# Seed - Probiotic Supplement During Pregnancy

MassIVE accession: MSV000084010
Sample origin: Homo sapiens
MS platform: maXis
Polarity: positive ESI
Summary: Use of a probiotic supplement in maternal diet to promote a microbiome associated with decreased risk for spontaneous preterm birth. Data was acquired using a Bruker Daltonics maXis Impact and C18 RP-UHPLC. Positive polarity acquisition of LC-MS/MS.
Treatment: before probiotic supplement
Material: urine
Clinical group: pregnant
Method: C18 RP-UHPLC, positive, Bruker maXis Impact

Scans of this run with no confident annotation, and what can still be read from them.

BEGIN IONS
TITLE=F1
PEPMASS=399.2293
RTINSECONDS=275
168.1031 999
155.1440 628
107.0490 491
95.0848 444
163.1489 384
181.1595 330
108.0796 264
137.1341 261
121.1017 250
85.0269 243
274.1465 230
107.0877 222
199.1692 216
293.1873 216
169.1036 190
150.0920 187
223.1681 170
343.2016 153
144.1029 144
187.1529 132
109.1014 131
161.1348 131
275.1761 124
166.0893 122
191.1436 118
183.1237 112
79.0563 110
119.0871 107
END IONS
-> Small ions: 163.1489 C12H19+, 137.1341 C10H17+, 121.1017 C9H13+, 119.0871 C9H11+. Formula: undetermined. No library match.

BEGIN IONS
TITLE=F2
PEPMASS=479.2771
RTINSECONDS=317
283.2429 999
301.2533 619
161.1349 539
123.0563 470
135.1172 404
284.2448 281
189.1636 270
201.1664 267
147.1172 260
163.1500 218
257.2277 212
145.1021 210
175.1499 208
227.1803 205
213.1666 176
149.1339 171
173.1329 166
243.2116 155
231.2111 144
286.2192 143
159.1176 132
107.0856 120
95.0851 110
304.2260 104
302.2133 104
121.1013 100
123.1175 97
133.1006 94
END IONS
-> Small ions: 163.1500 C12H19+, 159.1176 C12H15+, 149.1339 C11H17+, 145.1021 C11H13+, 123.1175 C9H15+. Formula: undetermined. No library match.

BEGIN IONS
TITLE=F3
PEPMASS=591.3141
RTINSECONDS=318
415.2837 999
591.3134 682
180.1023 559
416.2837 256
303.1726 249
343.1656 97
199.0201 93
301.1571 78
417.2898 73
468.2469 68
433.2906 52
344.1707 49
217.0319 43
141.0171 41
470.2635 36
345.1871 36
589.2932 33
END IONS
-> Likely CC(CCC(=O)O)C1CCC2C3C(O)CC4CC(OC5OC(C(=O)O)C(O)C(O)C5O)CCC4(C)C3CCC12C or a close isomer (C30H48O10, [M+Na]+).
Peaks:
- 141.0171 C4H6NaO4+
- 217.0319 C6H10NaO7+
- 415.2837 C24H40NaO4+
- 591.3134 C30H48NaO10+ (precursor)
Chance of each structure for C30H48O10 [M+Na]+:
- chenodeoxycholoyl-24-O-(beta-glucuronate), CC(CCC(=O)OC1OC(C(=O)O)C(O)C(O)C1O)C1CCC2C3C(O)CC4CC(O)CCC4(C)C3CCC12C: 27%
- hyodeoxycholate 6-O-(beta-glucuronate), CC(CCC(=O)O)C1CCC2C3CC(OC4OC(C(=O)O)C(O)C(O)C4O)C4CC(O)CCC4(C)C3CCC12C: 12%
- CC(CCC(=O)O)C1CCC2C3C(O)CC4CC(OC5OC(C(=O)O)C(O)C(O)C5O)CCC4(C)C3CCC12C: 8%
- hyodeoxycholoyl-24-O-(beta-glucuronate), CC(CCC(=O)OC1OC(C(=O)O)C(O)C(O)C1O)C1CCC2C3CC(O)C4CC(O)CCC4(C)C3CCC12C: 5%
- none of these: 48%

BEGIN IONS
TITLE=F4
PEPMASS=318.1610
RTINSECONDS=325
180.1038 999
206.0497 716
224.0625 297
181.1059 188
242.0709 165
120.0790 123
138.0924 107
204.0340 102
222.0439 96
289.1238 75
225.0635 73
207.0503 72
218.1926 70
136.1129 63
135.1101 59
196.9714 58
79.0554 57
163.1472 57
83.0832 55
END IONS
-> Small ions: 136.1129 C9H14N+, 79.0554 C6H7+. Formula: undetermined. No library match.

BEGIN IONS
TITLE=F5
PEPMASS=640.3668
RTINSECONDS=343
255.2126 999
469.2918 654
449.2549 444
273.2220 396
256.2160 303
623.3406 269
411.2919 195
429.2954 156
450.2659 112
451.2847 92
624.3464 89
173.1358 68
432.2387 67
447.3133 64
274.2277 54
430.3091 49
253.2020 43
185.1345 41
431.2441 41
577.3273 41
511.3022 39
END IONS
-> Ion formula probably C33H54NO11+.
Peaks:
- 185.1345 C14H17+
- 255.2126 C19H27+
- 273.2220 C19H29O+
- 411.2919 C27H39O3+
- 431.2441 C25H35O6+
- 432.2387 C24H34NO6+
- 447.3133 C27H43O5+
- 449.2549 C25H37O7+
- 623.3406 C33H51O11+ (NH3 lost)

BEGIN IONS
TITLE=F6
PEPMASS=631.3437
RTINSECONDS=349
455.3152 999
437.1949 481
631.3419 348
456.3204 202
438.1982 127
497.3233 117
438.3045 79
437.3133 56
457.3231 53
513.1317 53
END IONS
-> Likely formula C33H52O10 ([M+Na]+, ion C33H52NaO10+). This scan alone may not settle the call.
Peaks:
- 437.3133 C22H45O8+
- 455.3152 C27H44NaO4+
- 497.3233 C29H46NaO5+
- 631.3419 C33H52NaO10+ (precursor)
